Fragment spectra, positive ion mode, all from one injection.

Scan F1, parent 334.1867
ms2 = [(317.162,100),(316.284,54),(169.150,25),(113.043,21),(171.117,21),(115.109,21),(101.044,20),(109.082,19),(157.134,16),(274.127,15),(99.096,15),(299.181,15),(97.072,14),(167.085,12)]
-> Ion formula C15H28NO7+; adduct and structure open. This scan alone may not settle the call. Retention 6.3 min.

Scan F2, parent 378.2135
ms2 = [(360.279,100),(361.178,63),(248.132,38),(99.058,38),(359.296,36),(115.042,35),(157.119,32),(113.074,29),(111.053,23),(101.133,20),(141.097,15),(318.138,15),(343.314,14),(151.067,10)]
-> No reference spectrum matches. Formula: undetermined. Small ions: 101.133 C7H17+. Retention 6.4 min.

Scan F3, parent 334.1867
ms2 = [(97.065,100,"C6H9O+"),(215.129,75,"C11H19O4+"),(113.060,64,"C6H9O2+"),(99.044,62,"C5H7O2+"),(101.060,51,"C5H9O2+"),(115.075,47,"C6H11O2+"),(131.070,41,"C6H11O3+"),(109.065,36,"C7H9O+"),(123.081,36,"C8H11O+"),(169.086,35,"C9H13O3+"),(111.044,32,"C6H7O2+"),(241.271,27),(157.087,21,"C8H13O3+"),(91.055,21,"C7H7+")]
-> Ion C15H28NO7+, likely [M+NH4]+ of C15H24O7; structure open. This scan alone may not settle the call. Estimated probability 0.75. Retention 6.5 min.

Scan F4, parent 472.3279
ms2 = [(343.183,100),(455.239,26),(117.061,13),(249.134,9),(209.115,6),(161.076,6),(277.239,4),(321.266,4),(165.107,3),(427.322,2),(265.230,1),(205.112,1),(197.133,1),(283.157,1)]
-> Ion formula C25H46NO7+; adduct and structure open. This scan alone may not settle the call. Much of the strong signal is not assigned to this ion. Retention 6.5 min.

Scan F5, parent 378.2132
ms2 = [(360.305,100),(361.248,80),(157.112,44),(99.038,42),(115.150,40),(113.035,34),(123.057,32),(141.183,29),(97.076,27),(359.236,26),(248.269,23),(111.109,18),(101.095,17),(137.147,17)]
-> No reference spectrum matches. Formula: undetermined. Small ions: 113.035 C4H5N2O2+, 97.076 C5H9N2+. Retention 6.5 min.

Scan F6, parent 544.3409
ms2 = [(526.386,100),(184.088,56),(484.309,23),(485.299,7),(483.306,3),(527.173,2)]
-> Ion formula C28H51NO7P+; adduct and structure open. This scan alone may not settle the call. Much of the strong signal is not assigned to this ion. Retention 6.7 min.

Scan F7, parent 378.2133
ms2 = [(99.044,100,"C5H7O2+"),(97.065,98,"C6H9O+"),(115.076,61,"C6H11O2+"),(123.081,50,"C8H11O+"),(131.071,42,"C6H11O3+"),(141.091,42,"C8H13O2+"),(142.099,36),(101.060,34,"C5H9O2+"),(95.086,33,"C7H11+"),(113.061,31,"C6H9O2+"),(109.102,30,"C8H13+"),(360.262,24),(157.086,23,"C8H13O3+"),(360.298,21)]
-> Tentative composition C17H32NO8+. The call may need more than this one scan. Estimated probability 0.57. Retention 6.7 min.

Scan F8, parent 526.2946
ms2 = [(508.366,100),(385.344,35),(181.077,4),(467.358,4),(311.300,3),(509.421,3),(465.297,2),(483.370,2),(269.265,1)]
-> Tentative composition C30H36N7O2+. This scan alone may not settle the call. Much of the strong signal is not assigned to this ion. Retention 6.7 min.

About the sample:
Instrument: LTQ Velos ETD
Study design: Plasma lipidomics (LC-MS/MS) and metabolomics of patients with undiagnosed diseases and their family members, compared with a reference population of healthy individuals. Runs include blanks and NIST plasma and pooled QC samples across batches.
Method: LC-MS/MS lipidomics, positive mode
Run type: pooled QC
Project: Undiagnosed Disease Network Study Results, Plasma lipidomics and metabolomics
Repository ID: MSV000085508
